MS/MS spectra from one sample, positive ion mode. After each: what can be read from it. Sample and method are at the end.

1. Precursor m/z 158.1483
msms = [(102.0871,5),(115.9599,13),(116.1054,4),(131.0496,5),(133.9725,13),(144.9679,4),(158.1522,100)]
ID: Likely inorganic or metal-containing ion. A better scan would help confirm this. Estimated probability 0.64. Retention time: 6.2 min.

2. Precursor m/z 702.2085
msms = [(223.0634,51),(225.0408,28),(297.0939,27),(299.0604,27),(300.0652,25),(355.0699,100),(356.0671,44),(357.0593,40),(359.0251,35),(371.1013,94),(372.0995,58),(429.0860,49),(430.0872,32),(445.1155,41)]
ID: Likely siloxane background ion. Estimated probability 0.95. Retention time: 6.1 min.

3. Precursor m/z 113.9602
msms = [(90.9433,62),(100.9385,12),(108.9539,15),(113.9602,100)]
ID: Likely inorganic or metal-containing ion. Estimated probability 0.80. Retention time: 7.6 min.

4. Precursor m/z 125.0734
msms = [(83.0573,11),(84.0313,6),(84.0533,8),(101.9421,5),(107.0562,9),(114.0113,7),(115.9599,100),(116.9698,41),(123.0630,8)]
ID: Likely inorganic or metal-containing ion. Estimated probability 0.80. Retention time: 7.5 min.

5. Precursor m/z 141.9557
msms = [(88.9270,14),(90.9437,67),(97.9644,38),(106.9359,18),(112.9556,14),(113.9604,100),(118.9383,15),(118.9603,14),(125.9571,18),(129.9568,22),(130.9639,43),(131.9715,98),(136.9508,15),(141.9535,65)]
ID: Likely inorganic or metal-containing ion. Estimated probability 0.80. Retention time: 7.5 min.

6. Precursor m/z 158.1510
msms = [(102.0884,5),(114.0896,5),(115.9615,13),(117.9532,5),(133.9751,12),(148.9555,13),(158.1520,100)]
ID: Likely inorganic or metal-containing ion. Estimated probability 0.80. Retention time: 6.7 min.

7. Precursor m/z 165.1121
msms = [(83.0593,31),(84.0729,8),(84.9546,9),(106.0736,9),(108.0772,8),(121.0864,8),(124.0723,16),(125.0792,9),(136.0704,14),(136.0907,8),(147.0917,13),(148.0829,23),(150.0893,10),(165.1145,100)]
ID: Composition C8H13N4+; not identified further. A better scan would help confirm this. Retention time: 7.5 min.

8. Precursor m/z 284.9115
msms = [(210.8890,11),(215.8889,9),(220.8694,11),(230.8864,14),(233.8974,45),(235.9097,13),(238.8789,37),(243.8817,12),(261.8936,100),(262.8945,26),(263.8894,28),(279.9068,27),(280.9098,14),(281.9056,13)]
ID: Likely inorganic or metal-containing ion. A better scan would help confirm this. Estimated probability 0.75. Retention time: 7.0 min.

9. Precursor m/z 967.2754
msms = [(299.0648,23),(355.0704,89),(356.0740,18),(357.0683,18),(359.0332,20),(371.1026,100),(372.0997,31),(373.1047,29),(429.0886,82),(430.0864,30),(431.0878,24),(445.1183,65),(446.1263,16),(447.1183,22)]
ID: Likely siloxane background ion. A better scan would help confirm this. Estimated probability 0.93. Retention time: 7.3 min.

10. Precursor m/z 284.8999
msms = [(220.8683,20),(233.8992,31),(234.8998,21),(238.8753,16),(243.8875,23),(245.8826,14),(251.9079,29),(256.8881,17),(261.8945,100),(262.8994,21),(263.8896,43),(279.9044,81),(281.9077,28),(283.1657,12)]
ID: Likely inorganic or metal-containing ion. Estimated probability 0.80. Retention time: 6.7 min.

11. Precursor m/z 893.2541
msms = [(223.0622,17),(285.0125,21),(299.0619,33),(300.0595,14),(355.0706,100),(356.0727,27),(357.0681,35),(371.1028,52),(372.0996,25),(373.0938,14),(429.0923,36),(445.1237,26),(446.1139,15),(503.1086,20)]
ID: Likely siloxane background ion. A better scan would help confirm this. Estimated probability 0.93. Retention time: 6.8 min.

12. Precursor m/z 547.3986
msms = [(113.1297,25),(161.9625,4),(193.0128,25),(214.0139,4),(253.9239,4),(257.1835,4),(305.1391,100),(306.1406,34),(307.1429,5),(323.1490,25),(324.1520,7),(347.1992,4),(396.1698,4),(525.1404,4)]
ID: [M+H]+ of C33H54O6; a weak lead is Tris(2-ethylhexyl)trimellitate, CCCCC(CC)COC(=O)c1ccc(C(=O)OCC(CC)CCCC)c(C(=O)OCC(CC)CCCC)c1 or something close to it. A better scan would help confirm this. Estimated probability 0.52. Retention time: 7.2 min.
Chance of each structure for C33H54O6 [M+H]+: Tris(2-ethylhexyl)trimellitate, CCCCC(CC)COC(=O)c1ccc(C(=O)OCC(CC)CCCC)c(C(=O)OCC(CC)CCCC)c1: 0.31; tris(2-methylheptyl) benzene-1,2,4-tricarboxylate, CCCCCC(C)COC(=O)c1ccc(C(=O)OCC(C)CCCCC)c(C(=O)OCC(C)CCCCC)c1: 0.17; trioctyl benzene-1,2,4-tricarboxylate, CCCCCCCCOC(=O)c1ccc(C(=O)OCCCCCCCC)c(C(=O)OCCCCCCCC)c1: 0.11; CCCCCC(C)COC(=O)c1ccc(C(=O)OCCC(C)CCCC)c(C(=O)OCCCCC(C)CC)c1: 0.04; not listed: 0.37
Peaks: 323.1490 C17H23O6+; 305.1391 C17H21O5+; 193.0128 C9H5O5+

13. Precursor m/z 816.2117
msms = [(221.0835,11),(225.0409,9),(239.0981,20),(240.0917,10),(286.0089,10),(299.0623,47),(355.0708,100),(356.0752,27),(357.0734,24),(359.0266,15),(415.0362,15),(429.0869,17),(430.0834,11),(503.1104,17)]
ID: Likely siloxane background ion. Estimated probability 0.95. Retention time: 6.8 min.

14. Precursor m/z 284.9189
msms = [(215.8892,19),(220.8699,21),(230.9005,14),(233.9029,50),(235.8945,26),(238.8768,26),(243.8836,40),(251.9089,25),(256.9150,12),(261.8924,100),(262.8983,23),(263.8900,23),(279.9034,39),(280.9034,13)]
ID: Likely inorganic or metal-containing ion. A better scan would help confirm this. Estimated probability 0.74. Retention time: 7.0 min.

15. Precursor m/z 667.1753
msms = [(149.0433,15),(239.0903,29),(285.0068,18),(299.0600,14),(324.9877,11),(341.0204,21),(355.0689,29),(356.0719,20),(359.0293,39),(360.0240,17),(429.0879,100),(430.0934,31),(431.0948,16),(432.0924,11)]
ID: Likely siloxane background ion. Estimated probability 0.95. Retention time: 6.1 min.

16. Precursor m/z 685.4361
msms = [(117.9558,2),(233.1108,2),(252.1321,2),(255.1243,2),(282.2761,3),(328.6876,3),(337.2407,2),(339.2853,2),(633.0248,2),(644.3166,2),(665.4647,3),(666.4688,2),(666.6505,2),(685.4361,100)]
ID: Composition C42H63NaO4P+; not identified further. This ion alone may not settle the call. Retention time: 6.3 min.

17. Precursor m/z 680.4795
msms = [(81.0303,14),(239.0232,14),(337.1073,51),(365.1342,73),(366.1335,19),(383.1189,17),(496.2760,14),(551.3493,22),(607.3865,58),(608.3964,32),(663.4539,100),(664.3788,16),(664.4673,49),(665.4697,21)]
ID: Tentative composition C42H67NO4P+. A better scan would help confirm this. Retention time: 6.4 min.

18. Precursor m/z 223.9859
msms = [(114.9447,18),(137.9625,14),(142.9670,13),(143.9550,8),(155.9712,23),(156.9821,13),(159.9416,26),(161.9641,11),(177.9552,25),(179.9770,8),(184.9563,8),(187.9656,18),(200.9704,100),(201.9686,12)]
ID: Likely inorganic or metal-containing ion. A better scan would help confirm this. Estimated probability 0.76. Retention time: 7.5 min.

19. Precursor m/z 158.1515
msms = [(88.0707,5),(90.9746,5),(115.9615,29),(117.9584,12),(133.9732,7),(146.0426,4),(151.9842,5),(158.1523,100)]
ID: Likely inorganic or metal-containing ion. Estimated probability 0.80. Retention time: 6.1 min.

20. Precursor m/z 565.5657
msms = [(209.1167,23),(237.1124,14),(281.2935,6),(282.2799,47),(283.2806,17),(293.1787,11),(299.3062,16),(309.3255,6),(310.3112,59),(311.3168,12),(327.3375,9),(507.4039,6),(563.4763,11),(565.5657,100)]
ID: [M+H]+ of C36H72N2O2; probably N-[2-(hexadecanoylamino)ethyl]octadecanamide, CCCCCCCCCCCCCCCCCC(=O)NCCNC(=O)CCCCCCCCCCCCCCC or a near isomer. Estimated probability 0.77. Retention time: 7.4 min.
Chance of each structure for C36H72N2O2 [M+H]+: N-[2-(hexadecanoylamino)ethyl]octadecanamide, CCCCCCCCCCCCCCCCCC(=O)NCCNC(=O)CCCCCCCCCCCCCCC: 0.77; not listed: 0.23
Peaks: 565.5657 C36H73N2O2+ (precursor); 327.3375 C20H43N2O+; 310.3112 C20H40NO+; 309.3255 C20H41N2+; 299.3062 C18H39N2O+; 282.2799 C18H36NO+; 281.2935 C18H37N2+

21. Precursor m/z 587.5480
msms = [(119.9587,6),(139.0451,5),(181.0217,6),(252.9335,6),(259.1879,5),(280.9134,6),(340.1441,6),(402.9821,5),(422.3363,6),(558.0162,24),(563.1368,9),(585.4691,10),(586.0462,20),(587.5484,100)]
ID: Composition C36H72N2NaO2+; not identified further. This ion alone may not settle the call. Retention time: 7.4 min.

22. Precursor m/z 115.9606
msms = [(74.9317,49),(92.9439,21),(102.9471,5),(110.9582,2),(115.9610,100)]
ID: Likely inorganic or metal-containing ion. Estimated probability 0.80. Retention time: 7.4 min.

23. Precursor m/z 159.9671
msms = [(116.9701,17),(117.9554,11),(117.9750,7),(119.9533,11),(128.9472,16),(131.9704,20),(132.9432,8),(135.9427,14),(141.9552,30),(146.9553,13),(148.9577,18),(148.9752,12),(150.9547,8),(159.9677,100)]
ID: Likely inorganic or metal-containing ion. A better scan would help confirm this. Estimated probability 0.74. Retention time: 7.6 min.

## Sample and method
Acquired on: maXis
This injection: run type: blank
Data set: DrugMetabolism
